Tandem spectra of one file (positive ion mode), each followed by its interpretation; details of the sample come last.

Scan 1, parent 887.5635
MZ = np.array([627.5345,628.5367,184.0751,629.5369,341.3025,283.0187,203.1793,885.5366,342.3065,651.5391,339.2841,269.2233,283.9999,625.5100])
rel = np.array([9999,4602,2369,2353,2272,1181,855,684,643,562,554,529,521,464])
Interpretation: A weak lead: PI 38:4, C47H83O13P, [M+H]+. RT = 12.5 min.
Peaks: 203.1793 C15H23+; 283.0187 C8H12O9P+; 341.3025 C21H41O3+; 627.5345 C41H71O4+; 651.5391 C36H75O9+

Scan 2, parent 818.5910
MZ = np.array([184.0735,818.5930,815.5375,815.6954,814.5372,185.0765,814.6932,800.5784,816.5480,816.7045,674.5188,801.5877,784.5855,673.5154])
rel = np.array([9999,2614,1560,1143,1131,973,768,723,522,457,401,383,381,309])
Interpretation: Likely the lipid PC 36:2;O2 (C44H84NO10P, [M+H]+). RT = 12.6 min.
Peaks: 184.0735 C5H15NO4P+; 800.5784 C44H83NO9P+ (loss of H2O); 818.5930 precursor

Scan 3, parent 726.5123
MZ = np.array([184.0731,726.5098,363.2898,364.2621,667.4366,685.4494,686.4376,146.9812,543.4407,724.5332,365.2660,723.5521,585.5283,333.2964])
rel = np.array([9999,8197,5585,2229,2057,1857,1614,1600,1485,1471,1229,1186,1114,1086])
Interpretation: A weak lead: PC 32:4, C40H72NO8P, [M+H]+. A better scan would help confirm this. RT = 12.8 min.
Peaks: 184.0731 C5H15NO4P+; 333.2964 C19H41O4+; 363.2898 C23H39O3+; 365.2660 C22H37O4+; 543.4407 C35H59O4+; 667.4366 C37H64O8P+ (loss of C3H9N); 726.5098 precursor

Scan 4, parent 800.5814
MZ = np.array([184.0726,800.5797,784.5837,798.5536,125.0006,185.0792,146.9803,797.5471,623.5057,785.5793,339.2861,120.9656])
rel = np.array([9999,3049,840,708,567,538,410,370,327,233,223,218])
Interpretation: Likely the lipid PC 36:3;O (C44H82NO9P, [M+H]+). RT = 12.9 min.
Peaks: 125.0006 C2H6O4P+; 184.0726 C5H15NO4P+; 185.0792 C9H13O4+; 800.5797 precursor

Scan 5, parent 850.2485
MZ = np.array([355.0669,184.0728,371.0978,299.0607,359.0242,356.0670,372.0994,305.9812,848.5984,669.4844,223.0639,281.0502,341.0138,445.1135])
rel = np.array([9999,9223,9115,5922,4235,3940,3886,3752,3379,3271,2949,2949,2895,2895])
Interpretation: No formula scored well. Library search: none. RT = 12.9 min

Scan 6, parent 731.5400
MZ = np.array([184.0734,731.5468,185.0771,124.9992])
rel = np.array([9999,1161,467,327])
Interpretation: Likely the lipid PC 32:2 (C40H76NO8P, [M+H]+). The selected precursor is its M+1 isotope peak. RT = 13.1 min

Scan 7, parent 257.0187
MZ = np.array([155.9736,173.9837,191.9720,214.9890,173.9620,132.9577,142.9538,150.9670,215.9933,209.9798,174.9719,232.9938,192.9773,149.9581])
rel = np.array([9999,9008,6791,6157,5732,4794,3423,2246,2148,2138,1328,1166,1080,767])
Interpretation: Reads as inorganic or metal-containing ion. RT = 14.5 min

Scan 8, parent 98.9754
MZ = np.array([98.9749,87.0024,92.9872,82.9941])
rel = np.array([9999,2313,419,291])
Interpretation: Ion formula probably H3O4S+. May be an in-source fragment. RT = 14.7 min

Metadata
Source: Mus musculus
MS platform: maXis
Study: CalTech murine model autism study
Keywords: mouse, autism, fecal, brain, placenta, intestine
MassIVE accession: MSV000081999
